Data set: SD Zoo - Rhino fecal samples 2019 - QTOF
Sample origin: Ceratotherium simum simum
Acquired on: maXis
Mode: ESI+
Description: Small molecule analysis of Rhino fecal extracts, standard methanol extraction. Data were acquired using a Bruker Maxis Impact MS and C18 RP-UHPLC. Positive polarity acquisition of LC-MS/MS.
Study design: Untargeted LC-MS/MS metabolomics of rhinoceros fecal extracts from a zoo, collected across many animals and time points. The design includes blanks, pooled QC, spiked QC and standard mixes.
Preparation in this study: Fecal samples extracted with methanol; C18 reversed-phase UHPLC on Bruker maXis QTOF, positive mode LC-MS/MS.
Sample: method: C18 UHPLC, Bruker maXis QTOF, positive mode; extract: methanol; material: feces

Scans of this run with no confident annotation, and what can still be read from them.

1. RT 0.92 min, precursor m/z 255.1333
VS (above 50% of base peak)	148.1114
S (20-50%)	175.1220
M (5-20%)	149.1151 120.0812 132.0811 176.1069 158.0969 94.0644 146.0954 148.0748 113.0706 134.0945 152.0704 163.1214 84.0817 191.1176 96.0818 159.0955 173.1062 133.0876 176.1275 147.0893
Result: Likely formula C12H18N2O4 ([M+H]+, ion C12H19N2O4+).

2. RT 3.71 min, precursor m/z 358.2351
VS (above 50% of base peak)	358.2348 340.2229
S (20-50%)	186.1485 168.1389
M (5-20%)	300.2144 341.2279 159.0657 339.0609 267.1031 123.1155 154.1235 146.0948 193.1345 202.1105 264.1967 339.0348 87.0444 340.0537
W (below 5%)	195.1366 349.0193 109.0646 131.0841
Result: Fragments with one fitting formula: 168.1389 C10H18NO+, 154.1235 C9H16NO+, 87.0444 C4H7O2+. Ranked ion formulas (unconfirmed): C17H32N3O5+, score 0.15. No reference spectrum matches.

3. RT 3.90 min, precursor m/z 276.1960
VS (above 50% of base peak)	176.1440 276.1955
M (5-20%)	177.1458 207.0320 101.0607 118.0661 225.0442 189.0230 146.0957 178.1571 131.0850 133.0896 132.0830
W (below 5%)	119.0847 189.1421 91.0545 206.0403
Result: Ranked ion formulas (unconfirmed): C17H26NO2+, score 0.66. If right, neutral C17H25NO2, [M+H]+. Under C17H26NO2+: assigned ions: 176.1440 C12H18N+, 131.0850 C10H11+, 118.0661 C8H8N+, 101.0607 C5H9O2+, 91.0545 C7H7+. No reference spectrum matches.

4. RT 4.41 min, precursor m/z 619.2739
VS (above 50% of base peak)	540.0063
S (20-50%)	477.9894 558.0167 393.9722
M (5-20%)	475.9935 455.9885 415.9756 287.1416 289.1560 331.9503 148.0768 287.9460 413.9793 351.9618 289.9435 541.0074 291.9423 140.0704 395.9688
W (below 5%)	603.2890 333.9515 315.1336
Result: Ion formula probably C33H39N4O8+. A better scan would help confirm this. Some main peaks are unassigned, so the spectrum may be mixed.

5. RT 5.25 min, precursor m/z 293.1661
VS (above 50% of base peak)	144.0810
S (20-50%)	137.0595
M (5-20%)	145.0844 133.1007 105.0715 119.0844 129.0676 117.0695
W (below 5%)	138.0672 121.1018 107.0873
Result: Ranked ion formulas (unconfirmed): C19H21N2O+, score 0.56. If right, neutral C19H20N2O, [M+H]+. Under C19H21N2O+: fragment formulas: 144.0810 C10H10N+, 133.1007 C10H13+, 121.1018 C9H13+, 117.0695 C9H9+. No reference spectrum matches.

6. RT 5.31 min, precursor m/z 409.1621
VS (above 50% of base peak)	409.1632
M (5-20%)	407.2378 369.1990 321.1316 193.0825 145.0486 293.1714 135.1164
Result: Ion formula probably C22H26NaO6+. A better scan would help confirm this.
